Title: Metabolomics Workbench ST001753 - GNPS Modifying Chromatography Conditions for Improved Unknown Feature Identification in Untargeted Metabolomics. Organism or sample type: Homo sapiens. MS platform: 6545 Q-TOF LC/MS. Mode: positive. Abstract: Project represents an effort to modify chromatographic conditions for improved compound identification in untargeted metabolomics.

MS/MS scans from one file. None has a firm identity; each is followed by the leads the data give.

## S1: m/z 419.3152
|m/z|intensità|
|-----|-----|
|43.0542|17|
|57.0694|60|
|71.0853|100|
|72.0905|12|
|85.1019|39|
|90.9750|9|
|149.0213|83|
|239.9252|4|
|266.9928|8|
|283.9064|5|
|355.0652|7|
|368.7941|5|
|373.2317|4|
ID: Tentative composition C26H43O4+. This spectrum alone may not be enough to confirm it.
Peak formulas, by exact mass: 43.0542: C3H7+; 57.0694: C4H9+; 71.0853: C5H11+; 85.1019: C6H13+

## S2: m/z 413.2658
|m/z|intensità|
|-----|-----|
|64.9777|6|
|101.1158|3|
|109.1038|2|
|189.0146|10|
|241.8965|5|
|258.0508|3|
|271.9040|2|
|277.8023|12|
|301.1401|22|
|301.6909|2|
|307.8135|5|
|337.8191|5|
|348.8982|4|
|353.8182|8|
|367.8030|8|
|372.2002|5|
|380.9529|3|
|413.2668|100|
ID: Tentatively Diisooctyl phthalate, CC(C)CCCCCOC(=O)c1ccccc1C(=O)OCCCCCC(C)C or a related isomer (C24H38O4, [M+Na]+).

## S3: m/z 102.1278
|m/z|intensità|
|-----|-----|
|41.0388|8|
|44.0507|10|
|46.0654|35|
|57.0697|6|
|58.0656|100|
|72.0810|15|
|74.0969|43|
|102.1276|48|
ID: Likely Triethylamine, CCN(CC)CC (C6H15N, [M+H]+). Likely class: Organonitrogen compounds.
Ranked candidates for C6H15N [M+H]+: Triethylamine, CCN(CC)CC 80%; none of these 20%
Peak formulas, by exact mass: 41.0388: C3H5+ (loss of C3H11N); 46.0654: C2H8N+ (loss of C4H8); 57.0697: C4H9+ (loss of C2H7N); 58.0656: C3H8N+ (loss of C3H8); 72.0810: C4H10N+ (loss of C2H6); 74.0969: C4H12N+ (loss of C2H4); 102.1276: C6H16N+ (precursor)

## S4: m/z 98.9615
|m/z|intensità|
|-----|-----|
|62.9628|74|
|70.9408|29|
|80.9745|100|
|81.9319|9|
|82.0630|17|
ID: Reads as inorganic or metal-containing ion.

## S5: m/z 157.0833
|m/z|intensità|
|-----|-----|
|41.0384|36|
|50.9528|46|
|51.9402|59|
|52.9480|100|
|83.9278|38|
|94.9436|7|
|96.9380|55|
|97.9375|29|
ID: Reads as inorganic or metal-containing ion.

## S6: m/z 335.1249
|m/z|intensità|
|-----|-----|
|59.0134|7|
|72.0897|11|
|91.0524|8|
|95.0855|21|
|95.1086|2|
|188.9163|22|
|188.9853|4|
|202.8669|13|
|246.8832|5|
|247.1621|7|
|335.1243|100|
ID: Tentative composition C19H20NaO4+.

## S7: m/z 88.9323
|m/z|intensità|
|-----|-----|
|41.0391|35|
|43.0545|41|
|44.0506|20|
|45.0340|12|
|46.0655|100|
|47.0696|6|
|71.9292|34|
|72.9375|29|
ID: Likely iron adduct ion: FeHO2+.

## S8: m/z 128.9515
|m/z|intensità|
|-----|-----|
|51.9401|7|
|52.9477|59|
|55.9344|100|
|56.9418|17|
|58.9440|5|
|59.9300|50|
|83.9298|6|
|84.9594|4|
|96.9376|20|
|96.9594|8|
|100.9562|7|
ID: Reads as inorganic or metal-containing ion.

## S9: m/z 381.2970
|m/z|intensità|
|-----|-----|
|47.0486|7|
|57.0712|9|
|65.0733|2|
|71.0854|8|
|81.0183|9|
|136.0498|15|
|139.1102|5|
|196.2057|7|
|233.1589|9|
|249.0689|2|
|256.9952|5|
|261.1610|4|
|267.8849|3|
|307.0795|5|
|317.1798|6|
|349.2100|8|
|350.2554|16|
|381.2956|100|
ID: Losses from the precursor: CH5N to 350.2554. Fragments with one fitting formula: 71.0854 C5H11+, 47.0486 C2H7O+.

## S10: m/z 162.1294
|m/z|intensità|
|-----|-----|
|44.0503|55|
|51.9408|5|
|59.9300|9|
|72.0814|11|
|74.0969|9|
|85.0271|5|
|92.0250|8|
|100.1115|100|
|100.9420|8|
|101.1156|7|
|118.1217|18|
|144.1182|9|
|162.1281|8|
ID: Fragments with one fitting formula: 100.1115 C6H14N+, 44.0503 C2H6N+.

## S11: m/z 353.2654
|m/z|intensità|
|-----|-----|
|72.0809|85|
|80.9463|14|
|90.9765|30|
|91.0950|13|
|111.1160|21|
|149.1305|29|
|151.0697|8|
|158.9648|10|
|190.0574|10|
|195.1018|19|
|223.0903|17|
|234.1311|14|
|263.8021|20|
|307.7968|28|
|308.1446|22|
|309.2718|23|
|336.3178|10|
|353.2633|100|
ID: Fragments with one fitting formula: 111.1160 C8H15+, 72.0809 C4H10N+.

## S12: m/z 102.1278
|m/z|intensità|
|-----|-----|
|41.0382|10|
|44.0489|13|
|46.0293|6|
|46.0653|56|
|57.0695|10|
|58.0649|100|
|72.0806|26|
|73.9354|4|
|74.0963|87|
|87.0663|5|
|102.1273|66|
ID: Likely Triethylamine, CCN(CC)CC (C6H15N, [M+H]+).
Ranked candidates for C6H15N [M+H]+: Triethylamine, CCN(CC)CC 80%; none of these 20%
Peak formulas, by exact mass: 41.0382: C3H5+ (loss of C3H11N); 44.0489: C2H6N+ (loss of C4H10); 46.0653: C2H8N+ (loss of C4H8); 57.0695: C4H9+ (loss of C2H7N); 58.0649: C3H8N+ (loss of C3H8); 72.0806: C4H10N+ (loss of C2H6); 74.0963: C4H12N+ (loss of C2H4); 102.1273: C6H16N+ (precursor)

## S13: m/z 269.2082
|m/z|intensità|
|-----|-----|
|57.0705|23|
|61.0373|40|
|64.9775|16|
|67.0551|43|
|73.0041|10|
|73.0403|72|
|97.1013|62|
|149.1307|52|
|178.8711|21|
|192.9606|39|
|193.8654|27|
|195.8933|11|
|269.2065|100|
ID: Fragments with one fitting formula: 67.0551 C5H7+, 57.0705 C4H9+.

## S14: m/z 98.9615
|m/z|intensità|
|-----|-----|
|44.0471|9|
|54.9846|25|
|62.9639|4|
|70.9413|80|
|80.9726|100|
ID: Reads as inorganic or metal-containing ion.

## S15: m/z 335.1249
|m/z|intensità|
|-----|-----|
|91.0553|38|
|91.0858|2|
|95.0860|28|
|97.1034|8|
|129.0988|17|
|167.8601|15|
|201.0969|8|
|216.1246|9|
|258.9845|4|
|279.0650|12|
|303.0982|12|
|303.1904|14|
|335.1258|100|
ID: Ion C19H20NaO4+, likely [M+Na]+ of C19H20O4; structure open.

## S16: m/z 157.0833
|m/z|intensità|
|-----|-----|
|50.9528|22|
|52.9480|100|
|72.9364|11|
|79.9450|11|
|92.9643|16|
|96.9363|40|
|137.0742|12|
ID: Reads as inorganic or metal-containing ion.

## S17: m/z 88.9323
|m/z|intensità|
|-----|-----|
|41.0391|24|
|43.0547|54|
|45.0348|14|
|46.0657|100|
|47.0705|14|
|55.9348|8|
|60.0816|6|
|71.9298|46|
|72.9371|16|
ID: Likely iron adduct ion: FeHO2+.

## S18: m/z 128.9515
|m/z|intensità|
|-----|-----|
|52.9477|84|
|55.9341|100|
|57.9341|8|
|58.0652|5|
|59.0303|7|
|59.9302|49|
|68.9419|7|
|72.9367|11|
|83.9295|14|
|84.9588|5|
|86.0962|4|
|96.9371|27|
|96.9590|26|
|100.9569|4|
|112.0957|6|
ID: Reads as inorganic or metal-containing ion.

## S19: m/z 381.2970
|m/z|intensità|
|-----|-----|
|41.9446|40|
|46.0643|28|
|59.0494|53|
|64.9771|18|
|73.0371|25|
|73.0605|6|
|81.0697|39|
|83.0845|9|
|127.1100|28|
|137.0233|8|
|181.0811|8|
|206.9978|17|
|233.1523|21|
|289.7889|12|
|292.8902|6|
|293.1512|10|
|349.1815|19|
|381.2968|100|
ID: Fragments with one fitting formula: 83.0845 C6H11+, 81.0697 C6H9+, 59.0494 C3H7O+, 46.0643 C2H8N+.

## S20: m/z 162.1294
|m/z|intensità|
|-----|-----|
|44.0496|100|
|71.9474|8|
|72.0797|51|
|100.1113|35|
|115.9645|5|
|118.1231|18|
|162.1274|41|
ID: Fragments with one fitting formula: 100.1113 C6H14N+, 72.0797 C4H10N+, 44.0496 C2H6N+.

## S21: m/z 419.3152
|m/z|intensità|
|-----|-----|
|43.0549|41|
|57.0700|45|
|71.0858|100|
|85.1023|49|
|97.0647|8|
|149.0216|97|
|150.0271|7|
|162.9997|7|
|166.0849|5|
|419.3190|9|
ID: Tentative composition C26H43O4+. This spectrum alone may not be enough to confirm it.
Peak formulas, by exact mass: 43.0549: C3H7+; 57.0700: C4H9+; 71.0858: C5H11+; 97.0647: C6H9O+; 419.3190: C26H43O4+ (precursor)

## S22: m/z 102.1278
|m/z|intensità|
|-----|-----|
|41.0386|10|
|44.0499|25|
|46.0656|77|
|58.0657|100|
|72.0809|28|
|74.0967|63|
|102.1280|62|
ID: Likely Triethylamine, CCN(CC)CC (C6H15N, [M+H]+). Likely class: Organonitrogen compounds.
Ranked candidates for C6H15N [M+H]+: Triethylamine, CCN(CC)CC 80%; none of these 20%
Peak formulas, by exact mass: 41.0386: C3H5+ (loss of C3H11N); 44.0499: C2H6N+ (loss of C4H10); 46.0656: C2H8N+ (loss of C4H8); 58.0657: C3H8N+ (loss of C3H8); 72.0809: C4H10N+ (loss of C2H6); 74.0967: C4H12N+ (loss of C2H4); 102.1280: C6H16N+ (precursor)

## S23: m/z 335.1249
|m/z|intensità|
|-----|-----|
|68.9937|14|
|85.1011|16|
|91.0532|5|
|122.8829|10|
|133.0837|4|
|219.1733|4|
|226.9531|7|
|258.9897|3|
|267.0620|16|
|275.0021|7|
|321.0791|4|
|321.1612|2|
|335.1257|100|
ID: Ion C19H20NaO4+, likely [M+Na]+ of C19H20O4; structure open.
Ranked candidates for C19H20O4 [M+Na]+: Benzyl butyl phthalate, CCCCOC(=O)c1ccccc1C(=O)OCc1ccccc1 39%; none of these 61%
Peak formulas, by exact mass: 68.9937: CH2NaO2+; 85.1011: C6H13+; 91.0532: C7H7+; 267.0620: C14H12NaO4+ (loss of C5H8); 335.1257: C19H20NaO4+ (precursor)

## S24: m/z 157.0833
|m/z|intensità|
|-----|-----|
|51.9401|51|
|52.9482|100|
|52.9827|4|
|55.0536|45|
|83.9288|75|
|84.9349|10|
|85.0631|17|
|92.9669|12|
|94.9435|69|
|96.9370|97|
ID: Reads as inorganic or metal-containing ion.

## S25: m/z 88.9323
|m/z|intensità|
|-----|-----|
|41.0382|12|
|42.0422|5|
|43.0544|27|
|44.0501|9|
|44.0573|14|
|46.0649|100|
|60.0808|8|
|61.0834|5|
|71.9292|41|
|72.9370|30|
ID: Likely iron adduct ion: FeHO2+.
